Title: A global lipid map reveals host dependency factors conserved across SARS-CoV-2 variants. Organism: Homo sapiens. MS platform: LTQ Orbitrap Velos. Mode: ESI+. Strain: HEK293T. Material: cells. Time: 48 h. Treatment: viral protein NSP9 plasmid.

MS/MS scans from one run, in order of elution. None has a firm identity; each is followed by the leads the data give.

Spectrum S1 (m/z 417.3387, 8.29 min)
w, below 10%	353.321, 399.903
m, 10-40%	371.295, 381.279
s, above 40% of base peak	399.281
Tentative composition C27H45O3+. Much of the strong signal is not assigned to this ion.

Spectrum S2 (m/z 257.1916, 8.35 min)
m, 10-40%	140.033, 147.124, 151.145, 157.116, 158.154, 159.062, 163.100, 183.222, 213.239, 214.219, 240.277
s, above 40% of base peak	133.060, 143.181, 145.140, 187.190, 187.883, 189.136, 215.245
Formula: undetermined. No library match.

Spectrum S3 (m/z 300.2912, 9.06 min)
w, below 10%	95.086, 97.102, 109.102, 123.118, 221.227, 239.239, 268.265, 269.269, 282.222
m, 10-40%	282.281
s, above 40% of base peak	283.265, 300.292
Likely Palmitoylethanolamide, CCCCCCCCCCCCCCCC(=O)NCCO or a close isomer (C18H37NO2, [M+H]+). Likely class: Organonitrogen compounds.
Chance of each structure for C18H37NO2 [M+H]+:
  Palmitoylethanolamide, CCCCCCCCCCCCCCCC(=O)NCCO (37%)
  2-aminoethyl hexadecanoate, CCCCCCCCCCCCCCCC(=O)OCCN (4%)
  other (59%)
Peak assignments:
  m/z 300.292 precursor
  m/z 283.265 C18H35O2+
  m/z 282.281 C18H36NO+
  m/z 268.265 C17H34NO+
  m/z 239.239 C16H31O+
  m/z 123.118 C9H15+
  m/z 109.102 C8H13+
  m/z 97.102 C7H13+
  m/z 95.086 C7H11+

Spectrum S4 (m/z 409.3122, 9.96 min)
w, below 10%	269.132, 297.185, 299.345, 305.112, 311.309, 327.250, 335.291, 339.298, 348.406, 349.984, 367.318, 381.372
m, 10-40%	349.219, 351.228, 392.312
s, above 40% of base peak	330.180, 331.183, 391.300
Tentative composition C28H41O2+. Much of the strong signal is not assigned to this ion.

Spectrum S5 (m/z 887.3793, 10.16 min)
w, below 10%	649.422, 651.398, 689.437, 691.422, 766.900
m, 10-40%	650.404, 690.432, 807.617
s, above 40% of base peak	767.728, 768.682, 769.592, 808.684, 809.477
Tentative composition C53H59O8P2+. The selected precursor is its M+2 isotope peak.

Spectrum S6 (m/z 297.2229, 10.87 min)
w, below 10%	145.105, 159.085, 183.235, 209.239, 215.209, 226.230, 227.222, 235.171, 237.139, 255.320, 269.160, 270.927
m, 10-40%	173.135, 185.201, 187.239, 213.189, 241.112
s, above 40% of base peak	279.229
Composition C21H29O+; not identified further. A better scan would help confirm this. Much of the strong signal is not assigned to this ion.

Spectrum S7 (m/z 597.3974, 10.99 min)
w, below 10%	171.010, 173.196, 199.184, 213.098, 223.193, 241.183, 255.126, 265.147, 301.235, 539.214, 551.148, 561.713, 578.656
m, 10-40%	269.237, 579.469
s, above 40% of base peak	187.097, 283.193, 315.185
Composition C40H53O4+; not identified further. A better scan would help confirm this. Much of the strong signal is not assigned to this ion.

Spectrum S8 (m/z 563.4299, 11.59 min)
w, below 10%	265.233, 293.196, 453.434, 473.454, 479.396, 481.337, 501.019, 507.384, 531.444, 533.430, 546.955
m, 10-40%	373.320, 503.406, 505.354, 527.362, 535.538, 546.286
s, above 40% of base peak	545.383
Tentative composition C29H59N2O8+. Another ion of the same compound would help confirm this. Much of the strong signal is not assigned to this ion.

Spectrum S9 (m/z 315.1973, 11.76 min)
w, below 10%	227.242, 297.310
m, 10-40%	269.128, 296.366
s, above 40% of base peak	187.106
Composition C20H27O3+; not identified further. A better scan would help confirm this. Much of the strong signal is not assigned to this ion.

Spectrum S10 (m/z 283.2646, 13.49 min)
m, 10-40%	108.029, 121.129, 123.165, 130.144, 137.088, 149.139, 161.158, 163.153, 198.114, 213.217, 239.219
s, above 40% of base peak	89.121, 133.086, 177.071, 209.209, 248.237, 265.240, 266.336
Tentative composition C18H35O2+. Much of the strong signal is not assigned to this ion.

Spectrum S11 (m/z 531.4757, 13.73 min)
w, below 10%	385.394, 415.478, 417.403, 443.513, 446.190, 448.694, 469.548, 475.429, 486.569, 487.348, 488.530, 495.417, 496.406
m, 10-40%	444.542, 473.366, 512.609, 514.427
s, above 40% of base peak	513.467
Precursor loses H2O to 513.467. Formula candidates: C30H63N2O5+ (score 0.57, explains 24%). Top candidate: [M+H]+ of C30H62N2O5. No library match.

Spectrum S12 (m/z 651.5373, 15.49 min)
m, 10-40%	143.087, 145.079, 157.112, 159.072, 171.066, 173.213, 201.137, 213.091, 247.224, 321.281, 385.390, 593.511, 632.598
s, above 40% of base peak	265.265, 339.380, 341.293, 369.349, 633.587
Composition C43H71O4+; not identified further. A better scan would help confirm this. Much of the strong signal is not assigned to this ion.

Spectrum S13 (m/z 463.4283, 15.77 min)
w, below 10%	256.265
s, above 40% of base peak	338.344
Ion C29H55N2O2+, likely [M+H]+ of C29H54N2O2; structure open.
Chance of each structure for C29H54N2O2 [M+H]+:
  N-cyclohexyl-N-(cyclohexylcarbamoyl)hexadecanamide, CCCCCCCCCCCCCCCC(=O)N(C(=O)NC1CCCCC1)C1CCCCC1 (13%)
  other (87%)
Peak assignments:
  m/z 338.344 C22H44NO+
  m/z 256.265 C16H34NO+

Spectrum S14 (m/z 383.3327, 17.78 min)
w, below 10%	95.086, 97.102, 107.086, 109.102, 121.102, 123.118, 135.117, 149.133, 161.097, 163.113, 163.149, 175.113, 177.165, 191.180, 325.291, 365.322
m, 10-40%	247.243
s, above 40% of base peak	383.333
Tentatively CC(C)CCCC(C)C1CCC2C3=CC=C4CC(=O)CCC4(C)C3CCC21C (C27H42O, [M+H]+). Likely class: Steroids and steroid derivatives.
Chance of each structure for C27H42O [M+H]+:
  CC(C)CCCC(C)C1CCC2C3=CC=C4CC(=O)CCC4(C)C3CCC21C (63%)
  3,5-cholestadien-7-one, CC(C)CCCC(C)C1CCC2C3C(=O)C=C4C=CCCC4(C)C3CCC12C (10%)
  other (27%)
Peak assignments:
  m/z 383.333 precursor
  m/z 365.322 C27H41+
  m/z 325.291 C24H37+
  m/z 247.243 C18H31+
  m/z 191.180 C14H23+
  m/z 177.165 C13H21+
  m/z 175.113 C12H15O+
  m/z 163.149 C12H19+
  m/z 163.113 C11H15O+
  m/z 161.097 C11H13O+
  m/z 149.133 C11H17+
  m/z 135.117 C10H15+
  m/z 123.118 C9H15+
  m/z 121.102 C9H13+
  m/z 109.102 C8H13+
  m/z 107.086 C8H11+
  m/z 97.102 C7H13+
  m/z 95.086 C7H11+

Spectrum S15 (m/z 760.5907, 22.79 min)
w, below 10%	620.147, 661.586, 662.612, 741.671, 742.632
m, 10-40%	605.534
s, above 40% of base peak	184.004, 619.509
Tentative composition C42H83NO8P+. A better scan would help confirm this.
Peak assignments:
  m/z 619.509 C35H72O6P+

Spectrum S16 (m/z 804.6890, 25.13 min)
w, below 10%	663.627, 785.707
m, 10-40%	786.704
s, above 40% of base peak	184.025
Tentative composition C46H95NO7P+. Another ion of the same compound would help confirm this.

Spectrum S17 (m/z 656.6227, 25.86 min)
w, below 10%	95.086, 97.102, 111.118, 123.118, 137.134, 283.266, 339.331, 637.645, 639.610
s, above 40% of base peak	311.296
Tentatively Diethylene glycol distearate, CCCCCCCCCCCCCCCCCC(=O)OCCOCCOC(=O)CCCCCCCCCCCCCCCCC or a related isomer (C40H78O5, [M+NH4]+).
Chance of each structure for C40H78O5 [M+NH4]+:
  Diethylene glycol distearate, CCCCCCCCCCCCCCCCCC(=O)OCCOCCOC(=O)CCCCCCCCCCCCCCCCC (56%)
  other (44%)
Peak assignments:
  m/z 311.296 C20H39O2+
  m/z 97.102 C7H13+

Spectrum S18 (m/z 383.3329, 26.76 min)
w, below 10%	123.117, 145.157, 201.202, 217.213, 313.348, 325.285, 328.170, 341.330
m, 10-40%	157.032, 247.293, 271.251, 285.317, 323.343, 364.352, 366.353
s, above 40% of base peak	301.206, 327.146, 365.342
Small ions: 123.117 C9H15+. Formula: undetermined. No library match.

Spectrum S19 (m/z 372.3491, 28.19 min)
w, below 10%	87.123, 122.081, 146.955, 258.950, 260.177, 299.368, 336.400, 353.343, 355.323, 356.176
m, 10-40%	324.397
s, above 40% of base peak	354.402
Tentative composition C22H46NO3+. Much of the strong signal is not assigned to this ion.

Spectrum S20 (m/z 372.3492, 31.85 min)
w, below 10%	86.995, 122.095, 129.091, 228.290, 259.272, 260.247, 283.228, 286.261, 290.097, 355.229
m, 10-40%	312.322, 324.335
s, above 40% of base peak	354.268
Tentative composition C22H46NO3+. Much of the strong signal is not assigned to this ion.

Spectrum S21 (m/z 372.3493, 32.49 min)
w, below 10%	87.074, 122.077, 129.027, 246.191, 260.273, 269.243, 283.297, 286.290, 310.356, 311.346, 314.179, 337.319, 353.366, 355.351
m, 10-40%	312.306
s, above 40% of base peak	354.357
Tentative composition C22H46NO3+. Much of the strong signal is not assigned to this ion.
